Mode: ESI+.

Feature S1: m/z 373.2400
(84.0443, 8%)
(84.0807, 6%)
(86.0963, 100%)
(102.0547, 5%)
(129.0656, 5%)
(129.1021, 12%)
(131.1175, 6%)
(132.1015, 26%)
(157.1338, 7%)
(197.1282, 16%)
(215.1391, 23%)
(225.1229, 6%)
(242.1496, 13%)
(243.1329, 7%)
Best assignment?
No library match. No formula scored well. Low-mass fragments fit 157.1338 C8H17N2O+, 132.1015 C6H14NO2+, 131.1175 C6H15N2O+, 129.1021 C6H13N2O+, 86.0963 C5H12N+, 84.0807 C5H10N+, 84.0443 C4H6NO+. Often a marker: 86.0963 (leucine or isoleucine immonium); isomers are possible. RT 164 s.

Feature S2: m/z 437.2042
(86.0966, 18%) = C5H12N+
(159.0915, 4%) = C10H11N2+
(437.2045, 100%) = C23H30N2NaO5+ precursor
What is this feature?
Ion C23H30N2NaO5+, likely [M+Na]+ of C23H30N2O5; structure open. Likely class: Phenols. This ion alone may not settle the call. Estimated probability 0.84. RT 199 s.

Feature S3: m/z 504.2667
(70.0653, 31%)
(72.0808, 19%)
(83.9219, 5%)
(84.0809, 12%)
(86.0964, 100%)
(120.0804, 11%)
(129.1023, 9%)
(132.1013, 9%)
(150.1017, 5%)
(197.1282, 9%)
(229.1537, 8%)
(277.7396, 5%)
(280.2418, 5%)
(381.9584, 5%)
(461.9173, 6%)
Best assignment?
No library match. No formula scored well. Low-mass fragments fit 129.1023 C6H13N2O+, 120.0804 C8H10N+, 86.0964 C5H12N+, 84.0809 C5H10N+, 72.0808 C4H10N+, 70.0653 C4H8N+. Often a marker: 86.0964 (leucine or isoleucine immonium), 70.0653 (proline immonium); isomers are possible. RT 178 s.

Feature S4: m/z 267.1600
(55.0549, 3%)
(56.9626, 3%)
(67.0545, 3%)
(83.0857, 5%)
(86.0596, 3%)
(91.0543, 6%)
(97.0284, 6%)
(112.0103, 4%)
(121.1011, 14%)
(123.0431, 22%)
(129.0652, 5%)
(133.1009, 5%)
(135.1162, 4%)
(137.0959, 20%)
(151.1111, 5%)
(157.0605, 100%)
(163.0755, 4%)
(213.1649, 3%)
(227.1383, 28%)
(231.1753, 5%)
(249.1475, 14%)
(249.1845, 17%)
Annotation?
Ion formula probably C15H23O4+. Much of the strong signal is not assigned to this ion. RT 267 s.

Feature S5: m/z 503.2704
(61.0206, 3%)
(65.9424, 3%)
(70.0653, 17%) = C4H8N+
(72.0808, 18%) = C4H10N+
(84.0444, 13%) = C4H6NO+
(84.0806, 16%) = C5H10N+
(86.0963, 100%) = C5H12N+
(102.0548, 17%) = C4H8NO2+
(120.0807, 6%) = C8H10N+
(129.1014, 12%) = C6H13N2O+
(132.1016, 21%) = C6H14NO2+
(139.0537, 3%)
(141.0661, 4%) = C6H9N2O2+
(197.1276, 21%) = C10H17N2O2+
(215.1391, 30%) = C10H19N2O3+
(228.0861, 4%)
(243.1331, 64%) = C11H19N2O4+
What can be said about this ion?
Tentatively CC(C)CC(N)C(=O)NC(CCC(=O)O)C(=O)NC(CCC(=O)O)C(=O)NC(CC(C)C)C(=O)O or a related isomer (C22H38N4O9, [M+H]+). Likely class: Polypeptides. Estimated probability 0.52. RT 158 s.
Chance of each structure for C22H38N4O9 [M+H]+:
  CC(C)CC(N)C(=O)NC(CCC(=O)O)C(=O)NC(CCC(=O)O)C(=O)NC(CC(C)C)C(=O)O (0.34)
  something else (0.66)

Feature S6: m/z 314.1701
(70.0654, 9%) = C4H8N+
(72.0811, 11%) = C4H10N+
(84.0810, 12%) = C5H10N+
(86.0963, 100%) = C5H12N+
(96.9984, 5%)
(110.0712, 21%) = C5H8N3+
(132.1018, 71%) = C6H14NO2+
(155.0819, 37%) = C7H11N2O2+
(156.0765, 7%) = C6H10N3O2+
(183.0767, 8%) = C8H11N2O3+
(268.2027, 12%)
(280.2983, 7%)
What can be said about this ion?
Ion C14H24N3O5+, likely [M+H]+ of C14H23N3O5; structure open. Estimated probability 0.84. RT 60 s.
Chance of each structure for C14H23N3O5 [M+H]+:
  CCC(C)C(NC(=O)C(C)NC(=O)C1CCC(=O)N1)C(=O)O (in silico) (0.08)
  CC(C)CC(NC(=O)C(C)NC(=O)C1CCC(=O)N1)C(=O)O (in silico) (0.03)
  something else (0.89)

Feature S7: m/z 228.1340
(70.0653, 46%) = C4H8N+
(72.0808, 30%) = C4H10N+
(86.0963, 100%) = C5H12N+
(87.0550, 5%) = C3H7N2O+
(102.0550, 4%) = C4H8NO2+
(129.1022, 6%) = C6H13N2O+
(138.0914, 8%) = C8H12NO+
(141.1020, 16%) = C7H13N2O+
(154.0338, 4%)
(155.1177, 9%) = C8H15N2O+
(156.1017, 7%) = C8H14NO2+
(157.0600, 6%) = C6H9N2O3+
(157.0970, 6%) = C7H13N2O2+
(183.1123, 19%) = C9H15N2O2+
(200.1384, 9%) = C9H18N3O2+
(201.1226, 9%) = C9H17N2O3+
Best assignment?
Ion formula probably C10H18N3O3+. This ion alone may not settle the call. Estimated probability 0.90. RT 126 s.

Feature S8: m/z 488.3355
(162.0911, 10%) = C10H12NO+
(190.1220, 7%) = C12H16NO+
(435.8246, 5%)
(488.3361, 100%) = C29H46NO5+ precursor
Best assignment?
Ion formula probably C29H46NO5+. Estimated probability 0.64. RT 294 s.

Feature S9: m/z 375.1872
(72.0810, 28%) = C4H10N+
(84.0443, 62%) = C4H6NO+
(84.0807, 11%) = C5H10N+
(86.0965, 100%) = C5H12N+
(87.0553, 55%) = C3H7N2O+
(102.0549, 93%) = C4H8NO2+
(129.0660, 11%) = C5H9N2O2+
(129.1022, 29%) = C6H13N2O+
(132.1014, 62%) = C6H14NO2+
(133.0605, 15%) = C4H9N2O3+
(157.0607, 36%) = C6H9N2O3+
(171.0763, 15%) = C7H11N2O3+
(181.0608, 37%) = C8H9N2O3+
(197.1276, 27%) = C10H17N2O2+
(199.0714, 55%) = C8H11N2O4+
(209.0552, 15%)
(216.0980, 77%) = C8H14N3O4+
(226.0817, 56%) = C9H12N3O4+
(243.1328, 28%) = C11H19N2O4+
(244.0928, 57%) = C9H14N3O5+
(281.1122, 14%) = C13H17N2O5+
(294.1441, 28%) = C14H20N3O4+
Which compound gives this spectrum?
Tentatively Asn-Glu-Ile, CCC(C)C(NC(=O)C(CCC(=O)O)NC(=O)C(N)CC(N)=O)C(=O)O or a related isomer (C15H26N4O7, [M+H]+). Likely class: Polypeptides. Estimated probability 0.52. RT 46 s.
Chance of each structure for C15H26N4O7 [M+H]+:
  Asn-Glu-Ile, CCC(C)C(NC(=O)C(CCC(=O)O)NC(=O)C(N)CC(N)=O)C(=O)O (0.34)
  Asn-Glu-Leu, CC(C)CC(NC(=O)C(CCC(=O)O)NC(=O)C(N)CC(N)=O)C(=O)O (0.03)
  something else (0.63)

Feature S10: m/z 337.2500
(109.9343, 5%)
(131.0848, 6%) = C10H11+
(133.1003, 6%) = C10H13+
(137.0582, 6%)
(147.1164, 7%) = C11H15+
(149.1880, 6%)
(157.1019, 5%) = C12H13+
(159.1166, 27%) = C12H15+
(173.1330, 9%) = C13H17+
(185.1313, 7%) = C14H17+
(199.1477, 7%) = C15H19+
(209.1318, 7%) = C16H17+
(211.1486, 5%) = C16H19+
(251.1796, 6%) = C19H23+
(319.2410, 31%) = C24H31+
(337.2521, 100%) = C24H33O+ precursor
What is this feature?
Ion formula probably C24H33O+. Estimated probability 0.79. RT 267 s.

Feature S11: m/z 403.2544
(70.0653, 28%) = C4H8N+
(72.0809, 43%) = C4H10N+
(74.0601, 12%) = C3H8NO+
(84.0810, 14%) = C5H10N+
(86.0964, 100%) = C5H12N+
(110.0710, 6%) = C5H8N3+
(120.0801, 12%) = C8H10N+
(129.1018, 81%) = C6H13N2O+
(132.1016, 30%) = C6H14NO2+
(143.1175, 9%) = C7H15N2O+
(157.0960, 9%) = C7H13N2O2+
(159.0764, 7%) = C6H11N2O3+
(185.1282, 6%) = C9H17N2O2+
(187.1069, 14%) = C8H15N2O3+
(187.1440, 9%) = C9H19N2O2+
(189.1219, 7%)
(201.1229, 23%) = C9H17N2O3+
(215.1402, 13%)
(223.0894, 5%)
(247.1281, 13%) = C10H19N2O5+
(272.1595, 10%) = C12H22N3O4+
(356.9727, 7%)
What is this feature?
Ion C18H35N4O6+, likely [M+H]+ of C18H34N4O6; structure open. Estimated probability 0.85. RT 149 s.

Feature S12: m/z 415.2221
(70.0653, 8%) = C4H8N+
(72.0809, 32%) = C4H10N+
(86.0964, 100%) = C5H12N+
(143.1175, 12%) = C7H15N2O+
(220.1323, 10%) = C13H18NO2+
(237.1597, 17%) = C13H21N2O2+
(250.1435, 15%) = C14H20NO3+
(373.2374, 9%)
Best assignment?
Ion formula probably C23H31N2O5+. Estimated probability 0.50. RT 200 s.

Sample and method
Sample origin: Rattus
Instrument: Q Exactive
Preparation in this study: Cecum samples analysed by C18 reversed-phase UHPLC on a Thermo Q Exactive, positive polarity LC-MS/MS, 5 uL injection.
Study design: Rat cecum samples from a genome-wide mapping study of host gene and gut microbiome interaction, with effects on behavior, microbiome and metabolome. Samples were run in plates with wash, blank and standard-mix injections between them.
Material: cecum
Method: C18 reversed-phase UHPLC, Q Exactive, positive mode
Title: SEED - Rat Cecum
